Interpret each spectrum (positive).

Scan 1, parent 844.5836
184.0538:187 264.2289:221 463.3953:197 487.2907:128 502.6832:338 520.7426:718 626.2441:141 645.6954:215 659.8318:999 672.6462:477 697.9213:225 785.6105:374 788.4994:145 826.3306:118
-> Best ion formula, uncertain: C49H83NO8P+. tR 45.7 min.

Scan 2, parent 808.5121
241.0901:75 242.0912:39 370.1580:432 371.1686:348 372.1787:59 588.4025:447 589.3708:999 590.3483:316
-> Best ion formula, uncertain: C48H69N3NaO6+. What was isolated is the M+2 isotope of that ion. Confidence 0.59. tR 45.7 min.

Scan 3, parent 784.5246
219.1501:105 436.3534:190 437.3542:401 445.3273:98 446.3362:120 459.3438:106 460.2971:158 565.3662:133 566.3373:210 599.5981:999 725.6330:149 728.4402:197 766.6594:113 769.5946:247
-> Best ion formula, uncertain: C48H70N3O6+. Another ion of the same compound would help confirm this. Some main peaks are unassigned, so the spectrum may be mixed. tR 45.8 min.

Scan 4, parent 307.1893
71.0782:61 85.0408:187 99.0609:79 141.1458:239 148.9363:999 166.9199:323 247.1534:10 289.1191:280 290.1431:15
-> Best ion formula, uncertain: C18H27O4+. A better scan would help confirm this. Some main peaks are unassigned, so the spectrum may be mixed. tR 46.0 min.

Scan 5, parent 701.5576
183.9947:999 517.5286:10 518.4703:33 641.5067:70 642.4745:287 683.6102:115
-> Composition C39H78N2O6P+; not identified further. Another ion of the same compound would help confirm this. tR 46.3 min.

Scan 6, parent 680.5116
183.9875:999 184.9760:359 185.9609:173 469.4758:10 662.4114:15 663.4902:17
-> Reads as inorganic or metal-containing ion. Confidence 0.65. tR 46.3 min.

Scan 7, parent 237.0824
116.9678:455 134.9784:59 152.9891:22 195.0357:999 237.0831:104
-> Probably not a sample metabolite as such: calcium adduct ion, CaC8H21O3S+. Confidence 0.93. tR 46.3 min.

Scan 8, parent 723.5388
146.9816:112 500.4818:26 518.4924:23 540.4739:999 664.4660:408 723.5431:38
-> Tentatively the lipid SM 34:2;O2 (C39H77N2O6P, [M+Na]+). Confidence 0.55. tR 46.4 min.
Assigned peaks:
  723.5431: C39H77N2NaO6P+ (precursor)
  664.4660: C36H68NNaO6P+ (C3H9N lost)
  540.4739: C34H63NNaO2+ (C5H14NO4P lost)
  146.9816: C2H5NaO4P+

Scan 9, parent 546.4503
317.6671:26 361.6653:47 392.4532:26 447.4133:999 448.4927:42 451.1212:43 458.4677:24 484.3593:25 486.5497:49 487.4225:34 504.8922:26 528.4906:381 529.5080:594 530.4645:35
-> Best ion formula, uncertain: C34H60NO4+. A better scan would help confirm this. Some main peaks are unassigned, so the spectrum may be mixed. tR 46.4 min.

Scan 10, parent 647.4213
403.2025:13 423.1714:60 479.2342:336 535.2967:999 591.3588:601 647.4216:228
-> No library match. Tentative formulas, best first: C41H60O4P+ (100% of fragment height); C30H63O14+ (96% of fragment height). Neutral losses: C4H8 to 591.3588. tR 46.5 min.

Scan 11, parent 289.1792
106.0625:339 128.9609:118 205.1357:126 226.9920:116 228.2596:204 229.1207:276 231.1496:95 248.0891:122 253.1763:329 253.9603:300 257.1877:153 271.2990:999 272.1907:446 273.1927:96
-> Best ion formula, uncertain: C18H25O3+. tR 46.6 min.

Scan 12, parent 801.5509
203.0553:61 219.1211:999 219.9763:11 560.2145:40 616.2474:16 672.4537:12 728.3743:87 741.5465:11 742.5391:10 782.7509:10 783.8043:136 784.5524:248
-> Best ion formula, uncertain: C48H73N4O6+. Another ion of the same compound would help confirm this. Confidence 0.69. tR 46.6 min.

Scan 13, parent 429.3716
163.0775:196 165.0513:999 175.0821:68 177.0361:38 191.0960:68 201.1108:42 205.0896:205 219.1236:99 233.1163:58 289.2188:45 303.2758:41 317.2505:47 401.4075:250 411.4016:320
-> Composition C29H49O2+; not identified further. A better scan would help confirm this. Some main peaks are unassigned, so the spectrum may be mixed. tR 46.7 min.

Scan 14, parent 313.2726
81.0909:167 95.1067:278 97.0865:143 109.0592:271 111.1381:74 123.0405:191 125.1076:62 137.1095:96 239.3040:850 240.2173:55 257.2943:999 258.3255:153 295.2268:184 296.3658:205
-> Composition C19H37O3+; not identified further. A better scan would help confirm this. tR 46.8 min.

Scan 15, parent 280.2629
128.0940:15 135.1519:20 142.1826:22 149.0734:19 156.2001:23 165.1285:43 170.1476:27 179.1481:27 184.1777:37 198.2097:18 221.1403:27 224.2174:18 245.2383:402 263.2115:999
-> Composition C18H34NO+; not identified further. A better scan would help confirm this. Some main peaks are unassigned, so the spectrum may be mixed. tR 46.9 min.

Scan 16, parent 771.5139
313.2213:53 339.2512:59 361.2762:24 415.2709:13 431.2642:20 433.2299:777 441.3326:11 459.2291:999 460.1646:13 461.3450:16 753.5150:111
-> Best ion formula, uncertain: C40H77NaO10P+. A better scan would help confirm this. tR 47.0 min.

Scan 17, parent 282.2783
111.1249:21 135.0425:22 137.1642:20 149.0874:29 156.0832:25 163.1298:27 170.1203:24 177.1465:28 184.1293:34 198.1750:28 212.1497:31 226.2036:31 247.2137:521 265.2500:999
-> Best ion formula, uncertain: C18H36NO+. tR 47.2 min.

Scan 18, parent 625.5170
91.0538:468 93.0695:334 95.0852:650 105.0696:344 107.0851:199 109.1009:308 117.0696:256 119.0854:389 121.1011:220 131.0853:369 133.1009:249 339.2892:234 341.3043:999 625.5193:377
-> Best ion formula, uncertain: C41H69O4+. tR 47.2 min.
Assigned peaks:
  625.5193: C41H69O4+ (precursor)
  341.3043: C21H41O3+
  339.2892: C21H39O3+
  133.1009: C10H13+
  131.0853: C10H11+
  121.1011: C9H13+
  119.0854: C9H11+
  117.0696: C9H9+
  109.1009: C8H13+
  107.0851: C8H11+
  105.0696: C8H9+
  95.0852: C7H11+
  93.0695: C7H9+
  91.0538: C7H7+

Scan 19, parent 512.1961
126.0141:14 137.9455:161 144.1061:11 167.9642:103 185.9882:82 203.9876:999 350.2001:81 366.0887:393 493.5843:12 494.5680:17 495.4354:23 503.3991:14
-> Composition C20H34NO14+; not identified further. A better scan would help confirm this. Some main peaks are unassigned, so the spectrum may be mixed. tR 47.3 min.

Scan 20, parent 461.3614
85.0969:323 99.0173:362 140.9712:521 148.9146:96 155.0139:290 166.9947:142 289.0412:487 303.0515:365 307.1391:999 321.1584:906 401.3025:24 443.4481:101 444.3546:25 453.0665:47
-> Best ion formula, uncertain: C29H49O4+. A better scan would help confirm this. Some main peaks are unassigned, so the spectrum may be mixed. tR 47.3 min.

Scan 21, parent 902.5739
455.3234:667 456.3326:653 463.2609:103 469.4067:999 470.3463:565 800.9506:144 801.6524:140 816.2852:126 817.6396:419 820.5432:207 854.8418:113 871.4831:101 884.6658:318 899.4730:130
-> Best ion formula, uncertain: C47H85NO13P+. A better scan would help confirm this. tR 47.5 min.

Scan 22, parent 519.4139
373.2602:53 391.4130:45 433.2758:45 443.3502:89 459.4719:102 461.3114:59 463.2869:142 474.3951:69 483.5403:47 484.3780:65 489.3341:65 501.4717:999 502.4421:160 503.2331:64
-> Best ion formula, uncertain: C31H55N2O4+. A better scan would help confirm this. Some main peaks are unassigned, so the spectrum may be mixed. tR 47.6 min.

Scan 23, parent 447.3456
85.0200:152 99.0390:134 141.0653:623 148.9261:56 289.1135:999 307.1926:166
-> Best ion formula, uncertain: C28H47O4+. Some main peaks are unassigned, so the spectrum may be mixed. tR 47.6 min.

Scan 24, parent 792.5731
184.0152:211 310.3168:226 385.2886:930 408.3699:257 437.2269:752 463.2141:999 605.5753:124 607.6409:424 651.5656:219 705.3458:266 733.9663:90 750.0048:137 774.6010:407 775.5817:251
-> Best ion formula, uncertain: C42H83NO10P+. tR 47.6 min.

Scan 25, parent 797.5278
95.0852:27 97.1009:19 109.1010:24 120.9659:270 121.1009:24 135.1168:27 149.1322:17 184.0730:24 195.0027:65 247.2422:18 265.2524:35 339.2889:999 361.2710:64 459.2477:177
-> Best ion formula, uncertain: C42H79NaO10P+. tR 47.6 min.
Assigned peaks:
  459.2477: C21H41NaO7P+
  361.2710: C21H38NaO3+
  339.2889: C21H39O3+
  195.0027: C3H9NaO6P+

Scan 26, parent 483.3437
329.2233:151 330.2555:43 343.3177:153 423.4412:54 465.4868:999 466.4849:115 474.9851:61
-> Composition C29H48NaO4+; not identified further. A better scan would help confirm this. tR 47.7 min.

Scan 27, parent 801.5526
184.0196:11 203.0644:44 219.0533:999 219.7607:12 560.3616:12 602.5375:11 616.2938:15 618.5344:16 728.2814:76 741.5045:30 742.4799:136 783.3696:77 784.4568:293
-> Best ion formula, uncertain: C48H73N4O6+. Another ion of the same compound would help confirm this. tR 47.7 min.

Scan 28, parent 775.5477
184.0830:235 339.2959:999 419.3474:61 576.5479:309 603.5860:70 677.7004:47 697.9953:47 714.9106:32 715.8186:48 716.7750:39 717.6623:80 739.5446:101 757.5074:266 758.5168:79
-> Best ion formula, uncertain: C42H80O10P+. Some main peaks are unassigned, so the spectrum may be mixed. tR 47.8 min.

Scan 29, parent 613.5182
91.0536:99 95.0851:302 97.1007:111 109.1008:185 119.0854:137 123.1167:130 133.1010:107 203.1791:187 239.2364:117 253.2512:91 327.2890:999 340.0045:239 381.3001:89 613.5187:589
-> Best ion formula, uncertain: C40H69O4+. tR 47.8 min.
Assigned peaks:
  613.5187: C40H69O4+ (precursor)
  381.3001: C23H41O4+
  327.2890: C20H39O3+
  253.2512: C17H33O+
  239.2364: C16H31O+
  203.1791: C15H23+
  133.1010: C10H13+
  123.1167: C9H15+
  119.0854: C9H11+
  109.1008: C8H13+
  97.1007: C7H13+
  95.0851: C7H11+
  91.0536: C7H7+

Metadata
Organism or sample type: Homo sapiens
Acquired on: LTQ Orbitrap Velos
Run details: time: 3 hours; method: lipidomics, positive mode; material: Calu-3 2B4 cells; treatment: MERS-CoV expressing RFP infection
Study: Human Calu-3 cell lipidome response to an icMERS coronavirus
